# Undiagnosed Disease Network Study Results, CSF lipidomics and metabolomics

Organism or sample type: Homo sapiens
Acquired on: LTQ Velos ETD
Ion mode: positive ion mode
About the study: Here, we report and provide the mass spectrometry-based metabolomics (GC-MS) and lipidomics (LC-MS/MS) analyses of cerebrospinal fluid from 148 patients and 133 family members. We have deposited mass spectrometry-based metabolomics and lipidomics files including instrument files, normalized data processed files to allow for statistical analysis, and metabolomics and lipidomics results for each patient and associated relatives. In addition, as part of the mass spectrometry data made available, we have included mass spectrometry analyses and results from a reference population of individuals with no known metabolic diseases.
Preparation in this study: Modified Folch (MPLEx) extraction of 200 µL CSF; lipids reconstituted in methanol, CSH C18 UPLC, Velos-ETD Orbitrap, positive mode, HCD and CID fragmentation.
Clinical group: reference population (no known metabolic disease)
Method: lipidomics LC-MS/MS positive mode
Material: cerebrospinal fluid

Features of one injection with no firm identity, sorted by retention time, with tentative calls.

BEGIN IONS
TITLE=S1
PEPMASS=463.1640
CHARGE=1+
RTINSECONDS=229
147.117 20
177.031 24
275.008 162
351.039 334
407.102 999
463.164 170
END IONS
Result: Precursor loses C4H8 to 407.102. Formula candidates: C20H33O8P2+ (100% of fragment height). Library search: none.

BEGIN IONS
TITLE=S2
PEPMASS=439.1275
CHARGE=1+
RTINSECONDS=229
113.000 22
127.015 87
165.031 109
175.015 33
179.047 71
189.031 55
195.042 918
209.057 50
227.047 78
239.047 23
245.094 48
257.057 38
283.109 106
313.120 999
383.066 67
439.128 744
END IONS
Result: Formula candidates: C17H29O9P2+ (100% of fragment height); C22H25NaO6P+ (100% of fragment height). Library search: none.

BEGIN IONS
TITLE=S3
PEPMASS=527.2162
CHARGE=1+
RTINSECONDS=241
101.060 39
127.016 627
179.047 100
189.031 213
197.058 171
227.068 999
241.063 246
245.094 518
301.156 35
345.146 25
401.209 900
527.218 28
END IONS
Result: C22H41O10P2+; most likely C22H40O10P2 as [M+H]+. No structure assigned. Estimated probability 0.81.
Assigned peaks: m/z 127.016 C2H8O4P+; m/z 179.047 C6H12O4P+; m/z 189.031 C7H10O4P+; m/z 197.058 C6H14O5P+; m/z 227.068 C7H16O6P+; m/z 241.063 C11H14O4P+; m/z 245.094 C11H18O4P+; m/z 401.209 C20H34O6P+; m/z 527.218 C22H41O10P2+ (precursor)
Candidates for C22H40O10P2 [M+H]+, with the chance of each: COP(=O)(OC)OCC(CO)(CO)COP(=O)(OC)Oc1ccc(C(C)(C)C)cc1C(C)(C)C (in silico) (0.14); other (0.86)

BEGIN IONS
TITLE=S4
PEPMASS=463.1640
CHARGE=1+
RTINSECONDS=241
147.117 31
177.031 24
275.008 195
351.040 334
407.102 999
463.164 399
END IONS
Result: Precursor loses C4H8 to 407.102. Formula candidates: C20H33O8P2+ (100% of fragment height). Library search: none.

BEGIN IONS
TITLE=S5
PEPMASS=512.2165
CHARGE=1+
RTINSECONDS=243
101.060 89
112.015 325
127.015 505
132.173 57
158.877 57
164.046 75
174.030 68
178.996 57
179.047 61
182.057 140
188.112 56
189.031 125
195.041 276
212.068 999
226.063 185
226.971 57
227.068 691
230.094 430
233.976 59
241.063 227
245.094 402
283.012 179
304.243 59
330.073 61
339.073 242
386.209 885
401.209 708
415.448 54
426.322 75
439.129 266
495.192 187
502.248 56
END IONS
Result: Precursor loses NH3 to 495.192. Low-mass fragments fit 101.060 C5H9O2+. No confident formula. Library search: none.

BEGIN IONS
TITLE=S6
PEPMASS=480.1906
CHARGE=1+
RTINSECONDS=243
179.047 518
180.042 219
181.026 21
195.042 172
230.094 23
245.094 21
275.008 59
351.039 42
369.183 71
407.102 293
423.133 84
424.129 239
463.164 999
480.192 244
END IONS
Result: Precursor loses NH3 to 463.164, C4H8 to 424.129. Formula candidates: C20H36NO8P2+ (100% of fragment height). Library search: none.

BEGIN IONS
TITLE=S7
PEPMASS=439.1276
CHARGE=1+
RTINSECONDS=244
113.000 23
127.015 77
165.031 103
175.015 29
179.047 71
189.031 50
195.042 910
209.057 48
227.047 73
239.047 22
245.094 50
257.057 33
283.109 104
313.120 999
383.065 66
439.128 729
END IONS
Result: Formula candidates: C17H29O9P2+ (100% of fragment height); C22H25NaO6P+ (100% of fragment height). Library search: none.

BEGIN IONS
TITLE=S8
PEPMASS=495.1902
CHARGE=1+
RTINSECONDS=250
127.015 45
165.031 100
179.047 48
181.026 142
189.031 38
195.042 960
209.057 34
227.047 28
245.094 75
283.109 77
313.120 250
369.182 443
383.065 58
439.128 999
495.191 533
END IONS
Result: Precursor loses C4H8 to 439.128. Formula candidates: C21H37O9P2+ (100% of fragment height). If right, neutral C21H36O9P2, [M+H]+. Under C21H37O9P2+: fragments: 439.128 C17H29O9P2+, 383.065 C13H21O9P2+, 369.182 C19H30O5P+, 313.120 C15H22O5P+, 283.109 C14H20O4P+, 245.094 C11H18O4P+, 195.042 C6H12O5P+, 181.026 C5H10O5P+, 179.047 C6H12O4P+, 165.031 C5H10O4P+, 127.015 C2H8O4P+. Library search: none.

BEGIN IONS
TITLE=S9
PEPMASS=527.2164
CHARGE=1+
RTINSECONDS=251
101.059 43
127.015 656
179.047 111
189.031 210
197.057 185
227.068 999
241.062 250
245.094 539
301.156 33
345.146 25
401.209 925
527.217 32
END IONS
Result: C22H41O10P2+; most likely C22H40O10P2 as [M+H]+. No structure assigned. Estimated probability 0.81.
Assigned peaks: m/z 101.059 C5H9O2+; m/z 127.015 C2H8O4P+; m/z 179.047 C6H12O4P+; m/z 189.031 C7H10O4P+; m/z 197.057 C6H14O5P+; m/z 227.068 C7H16O6P+; m/z 241.062 C11H14O4P+; m/z 245.094 C11H18O4P+; m/z 401.209 C20H34O6P+; m/z 527.217 C22H41O10P2+ (precursor)
Candidates for C22H40O10P2 [M+H]+, with the chance of each: COP(=O)(OC)OCC(CO)(CO)COP(=O)(OC)Oc1ccc(C(C)(C)C)cc1C(C)(C)C (in silico) (0.14); other (0.86)

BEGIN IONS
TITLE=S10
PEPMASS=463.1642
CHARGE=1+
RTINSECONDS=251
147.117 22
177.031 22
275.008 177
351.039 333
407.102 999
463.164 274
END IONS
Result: Precursor loses C4H8 to 407.102. Formula candidates: C20H33O8P2+ (100% of fragment height). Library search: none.

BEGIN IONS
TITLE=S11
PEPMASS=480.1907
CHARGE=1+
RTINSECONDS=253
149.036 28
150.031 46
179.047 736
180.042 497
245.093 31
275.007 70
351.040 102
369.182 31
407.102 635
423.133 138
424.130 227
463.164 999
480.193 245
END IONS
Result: Precursor loses NH3 to 463.164, C4H8 to 424.130. No confident formula. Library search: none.

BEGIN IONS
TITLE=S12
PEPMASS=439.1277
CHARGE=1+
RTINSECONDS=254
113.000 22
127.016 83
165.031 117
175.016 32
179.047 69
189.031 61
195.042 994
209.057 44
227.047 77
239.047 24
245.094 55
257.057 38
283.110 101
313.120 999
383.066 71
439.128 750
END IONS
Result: Formula candidates: C17H29O9P2+ (100% of fragment height). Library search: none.

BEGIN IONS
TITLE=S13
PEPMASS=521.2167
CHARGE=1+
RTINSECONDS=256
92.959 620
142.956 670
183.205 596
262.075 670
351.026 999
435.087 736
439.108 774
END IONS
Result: Best ion formula, uncertain: C31H29N4O4+.

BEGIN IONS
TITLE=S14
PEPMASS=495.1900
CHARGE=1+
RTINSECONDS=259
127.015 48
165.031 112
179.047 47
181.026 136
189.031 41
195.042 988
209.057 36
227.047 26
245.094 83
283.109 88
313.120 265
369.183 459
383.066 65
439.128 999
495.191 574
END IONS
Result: Precursor loses C4H8 to 439.128. Formula candidates: C21H37O9P2+ (98% of fragment height). If right, neutral C21H36O9P2, [M+H]+. Under C21H37O9P2+: peaks explained: 439.128 C17H29O9P2+, 383.066 C13H21O9P2+, 369.183 C19H30O5P+, 313.120 C15H22O5P+, 283.109 C14H20O4P+, 245.094 C11H18O4P+, 195.042 C6H12O5P+, 189.031 C7H10O4P+, 181.026 C5H10O5P+, 179.047 C6H12O4P+, 165.031 C5H10O4P+, 127.015 C2H8O4P+. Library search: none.

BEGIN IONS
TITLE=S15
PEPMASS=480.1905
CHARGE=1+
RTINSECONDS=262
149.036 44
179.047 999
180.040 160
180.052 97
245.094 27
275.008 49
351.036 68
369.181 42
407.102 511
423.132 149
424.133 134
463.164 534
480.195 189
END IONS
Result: Precursor loses NH3 to 463.164. No confident formula. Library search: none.

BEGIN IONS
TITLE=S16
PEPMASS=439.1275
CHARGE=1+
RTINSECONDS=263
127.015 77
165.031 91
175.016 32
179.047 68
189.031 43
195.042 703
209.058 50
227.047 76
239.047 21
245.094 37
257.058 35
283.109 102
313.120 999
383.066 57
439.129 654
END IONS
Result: Formula candidates: C17H29O9P2+ (100% of fragment height); C22H25NaO6P+ (100% of fragment height). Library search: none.
